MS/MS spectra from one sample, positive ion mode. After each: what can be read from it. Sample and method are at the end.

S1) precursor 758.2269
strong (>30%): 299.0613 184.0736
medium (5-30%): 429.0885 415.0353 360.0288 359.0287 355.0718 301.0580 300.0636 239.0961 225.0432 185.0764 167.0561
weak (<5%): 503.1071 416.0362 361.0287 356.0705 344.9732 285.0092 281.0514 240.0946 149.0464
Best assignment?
Reads as siloxane background ion. Confidence 0.95. Elutes at 11.1 min.

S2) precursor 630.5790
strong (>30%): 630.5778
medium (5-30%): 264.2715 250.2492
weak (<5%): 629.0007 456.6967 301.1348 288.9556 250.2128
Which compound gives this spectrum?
Ion formula probably C41H76NO3+. This scan alone may not settle the call. Elutes at 11.0 min.

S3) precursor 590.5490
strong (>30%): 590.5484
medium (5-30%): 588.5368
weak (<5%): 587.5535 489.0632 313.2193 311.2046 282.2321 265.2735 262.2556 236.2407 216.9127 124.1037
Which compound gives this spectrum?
Ion formula probably C38H72NO3+. This scan alone may not settle the call. Elutes at 10.2 min.

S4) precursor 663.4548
strong (>30%): 551.3271 [C34H48O4P+] 496.2653 495.2631 [C30H40O4P+] 439.2030 [C26H32O4P+]
medium (5-30%): 608.3477 607.3916 [C38H56O4P+ (C4H8 lost)] 552.3296 551.2551 497.2836 [C30H42O4P+] 440.2029 439.1196 383.1446 311.2957
weak (<5%): 608.3915 553.3337 497.2534 496.0172 440.1494 383.1039 363.1683 309.2716 307.1097
Best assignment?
Likely Tris(2,4-di-tert-butylphenyl)phosphate, CC(C)(C)c1ccc(OP(=O)(Oc2ccc(C(C)(C)C)cc2C(C)(C)C)Oc2ccc(C(C)(C)C)cc2C(C)(C)C)c(C(C)(C)C)c1 (C42H63O4P, [M+H]+). Class: Organic phosphoric acids and derivatives. Confidence 0.82. Elutes at 9.9 min.
Candidates for C42H63O4P [M+H]+, with the chance of each: Tris(2,4-di-tert-butylphenyl)phosphate, CC(C)(C)c1ccc(OP(=O)(Oc2ccc(C(C)(C)C)cc2C(C)(C)C)Oc2ccc(C(C)(C)C)cc2C(C)(C)C)c(C(C)(C)C)c1 (0.82) | something else (0.18)

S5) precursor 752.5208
strong (>30%): 184.0731 [C5H15NO4P+] 146.9798
medium (5-30%): 693.4340 615.5489 615.4777 615.4516 [C38H64O4P+] 614.5452 570.4551 569.4506 548.4700 547.4793
weak (<5%): 694.4676 685.4275 616.5623 616.4945 614.4184 [C33H61NO7P+] 439.2035 386.2727 226.9521 216.9263 216.9062 185.0737
What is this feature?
Likely formula C42H74NO8P ([M+H]+, ion C42H75NO8P+). Class: Glycerophospholipids. Confidence 0.76. Elutes at 10.0 min.

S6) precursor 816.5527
strong (>30%): 421.2313 184.0745 146.9798
medium (5-30%): 816.5593 [C45H80NNaO8P+ precursor] 757.4715 [C42H71NaO8P+ (C3H9N lost)] 752.5156 646.4863 645.4670 635.5055 634.4948 634.4271 633.4823 619.4742 569.4645 422.2362 422.2069 421.1482 322.1419 321.1386 270.9806 185.0738 184.0425
What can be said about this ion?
Ion formula probably C45H80NNaO8P+. Elutes at 11.0 min.

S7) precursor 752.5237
strong (>30%): 184.0717 [C5H15NO4P+] 146.9811
medium (5-30%): 693.4406 617.5068 [C39H70O3P+] 569.4505 547.4608
weak (<5%): 695.4781 694.4398 [C38H65NO8P+ (C4H10 lost)] 686.6215 618.5195 617.3815 616.5731 570.4615 548.4681 547.3945 421.2308 244.9833 185.0838 147.9830 125.0002 98.9768 95.0825
Best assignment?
Tentatively the lipid PC 34:5 (C42H74NO8P, [M+H]+). Confidence 0.67. Elutes at 10.4 min.

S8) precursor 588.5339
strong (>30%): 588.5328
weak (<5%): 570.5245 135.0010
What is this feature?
Reads as inorganic or metal-containing ion. This scan alone may not settle the call. Confidence 0.78. Elutes at 9.9 min.

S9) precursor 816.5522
strong (>30%): 816.5506 [C45H80NNaO8P+ precursor] 421.2257 184.0719
medium (5-30%): 814.6176 814.5345 813.5452 812.6068 802.5478 769.4831 757.4721 [C42H71NaO8P+ (C3H9N lost)] 753.5446 753.4926 752.5027 752.3923 693.4193 645.4865 633.4833 621.4723 569.4551 422.2339 [C26H32NO4+] 321.1503 146.9773
Best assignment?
Ion formula probably C45H80NNaO8P+. Elutes at 11.2 min.

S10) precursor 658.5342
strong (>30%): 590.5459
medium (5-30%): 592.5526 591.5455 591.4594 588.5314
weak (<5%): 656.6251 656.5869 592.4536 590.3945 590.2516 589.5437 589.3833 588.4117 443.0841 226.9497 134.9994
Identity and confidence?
Reads as inorganic or metal-containing ion. Confidence 0.80. Elutes at 10.2 min.

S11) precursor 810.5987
strong (>30%): 184.0717 [C5H15NO4P+] 146.9816
medium (5-30%): 810.5967 752.5216 [C42H75NO8P+ (C4H10 lost)] 751.5307 [C43H76O8P+ (C3H9N lost)] 628.5287 [C40H70NO4+] 627.5325 [C41H71O4+] 606.5614 605.5459 185.0764
weak (<5%): 808.5930 629.5154 628.4852 627.4794 627.4211 607.5575 467.2531 265.2474 186.0771 167.9775 164.9884 124.9998
Identity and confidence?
Tentatively the lipid PC 38:4 (C46H84NO8P, [M+H]+). This scan alone may not settle the call. Confidence 0.64. Elutes at 10.8 min.

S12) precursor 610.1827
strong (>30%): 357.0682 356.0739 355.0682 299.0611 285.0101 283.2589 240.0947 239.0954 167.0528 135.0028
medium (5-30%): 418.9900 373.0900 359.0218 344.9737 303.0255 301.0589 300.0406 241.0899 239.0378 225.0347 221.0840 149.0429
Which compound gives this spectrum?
Reads as siloxane background ion. Confidence 0.95. Elutes at 10.3 min.

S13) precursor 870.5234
strong (>30%): 803.5422 802.5269 743.4596 620.4784 619.4693 264.0620 146.9809 [C2H5NaO4P+]
medium (5-30%): 867.6928 812.4435 [C43H68NNaO10P+ (C4H10 lost)] 810.5808 810.4894 802.4145 745.4764 744.4731 620.4338 619.3815 598.4809 597.4849 487.2038 313.2765 164.9945 158.9692
Best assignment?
Ion formula probably C47H78NNaO10P+. This ion alone may not settle the call. Confidence 0.52. Elutes at 10.1 min.

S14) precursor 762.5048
strong (>30%): 622.4896 621.4872 [C41H65O4+] 184.0711 164.0078
medium (5-30%): 762.5001 [C43H73NO8P+ precursor] 719.4528 625.5189 [C41H69O4+] 623.5103 623.4610 600.5082 599.4984 463.2029 421.2362 [C20H38O7P+] 415.2071 354.8805 339.2915 313.2708 [C19H37O3+] 226.9446 216.9169 203.1792 [C15H23+] 185.0777 120.9666
What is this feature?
Ion formula probably C43H73NO8P+. Confidence 0.76. Elutes at 10.0 min.

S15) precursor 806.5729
strong (>30%): 184.0734 [C5H15NO4P+]
medium (5-30%): 621.4863 185.0756 146.9823
weak (<5%): 806.5715 [C46H81NO8P+ precursor] 804.5585 751.5293 746.4883 745.4803 627.5319 623.4931 622.4857 620.4819 619.4730 605.5572 600.5111 599.5061 164.9950
Identity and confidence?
Tentatively the lipid PC 38:6 (C46H80NO8P, [M+H]+). This scan alone may not settle the call. Confidence 0.54. Elutes at 11.1 min.

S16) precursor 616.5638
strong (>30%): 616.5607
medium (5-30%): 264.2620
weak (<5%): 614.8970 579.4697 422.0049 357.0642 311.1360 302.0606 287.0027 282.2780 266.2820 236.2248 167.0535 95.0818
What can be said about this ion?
Ion formula probably C40H74NO3+. Elutes at 10.6 min.

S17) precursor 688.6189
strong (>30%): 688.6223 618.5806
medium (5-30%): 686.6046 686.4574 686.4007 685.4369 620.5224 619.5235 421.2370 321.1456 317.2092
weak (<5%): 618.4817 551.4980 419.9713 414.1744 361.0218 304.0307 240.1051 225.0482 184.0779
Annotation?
Reads as inorganic or metal-containing ion. This scan alone may not settle the call. Confidence 0.78. Elutes at 10.9 min.

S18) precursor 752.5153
strong (>30%): 184.0715 [C5H15NO4P+]
medium (5-30%): 752.5180 [C42H75NO8P+ precursor] 693.4447 [C39H66O8P+ (C3H9N lost)] 570.4507 569.4469 547.4718 [C35H63O4+] 146.9805
weak (<5%): 694.4504 686.5621 571.4575 570.3951 548.4724 225.0498 185.0761 184.0130 164.9956 124.9871
What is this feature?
Ion formula probably C42H75NO8P+. Confidence 0.50. Elutes at 11.2 min.

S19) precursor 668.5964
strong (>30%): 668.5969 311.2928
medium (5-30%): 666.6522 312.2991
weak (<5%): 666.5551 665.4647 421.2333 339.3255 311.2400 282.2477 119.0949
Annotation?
Reads as inorganic or metal-containing ion. This scan alone may not settle the call. Confidence 0.78. Elutes at 10.6 min.

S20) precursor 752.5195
strong (>30%): 184.0729 [C5H15NO4P+] 146.9805
medium (5-30%): 752.5176 [C42H75NO8P+ precursor] 693.4389 618.5121 569.4423 547.4662
weak (<5%): 694.4550 686.6395 617.5110 [C39H69O5+] 570.4541 569.3837 548.4720 439.2261 421.2328 226.9531 219.2196 216.9207 185.0746 184.0157 164.9922 109.0945
Identity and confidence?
Ion formula probably C42H75NO8P+. Confidence 0.50. Elutes at 10.4 min.

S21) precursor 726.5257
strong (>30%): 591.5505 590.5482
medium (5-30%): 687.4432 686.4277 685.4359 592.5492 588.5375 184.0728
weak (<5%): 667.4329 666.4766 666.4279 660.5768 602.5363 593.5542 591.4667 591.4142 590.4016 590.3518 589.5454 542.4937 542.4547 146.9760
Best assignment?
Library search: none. Tentative formulas, best first: C44H72NO7+ (70% of fragment height). Elutes at 10.2 min.

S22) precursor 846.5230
strong (>30%): 778.5328 719.4608 596.4617 595.4647 146.9808 [C2H5NaO4P+]
medium (5-30%): 780.5421 779.5373 778.4103 720.4706 720.4141 [C37H64NNaO9P+] 719.3782 597.5038 597.4559 574.4918 573.4907 [C37H65O4+] 294.9434 226.9455 200.9559 [C4H3NaO6P+] 188.0147 [C4H7NNaO6+] 164.9809 158.9618 147.9753 [CH4NNaO4P+]
Which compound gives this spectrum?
Ion formula probably C45H78NNaO10P+. This ion alone may not settle the call. Confidence 0.54. Elutes at 10.4 min.

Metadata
Source given for the study: animalia
Instrument: maXis
Preparation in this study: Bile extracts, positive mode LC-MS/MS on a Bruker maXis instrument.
Method: positive mode LC-MS/MS, maXis
Material: bile
Study: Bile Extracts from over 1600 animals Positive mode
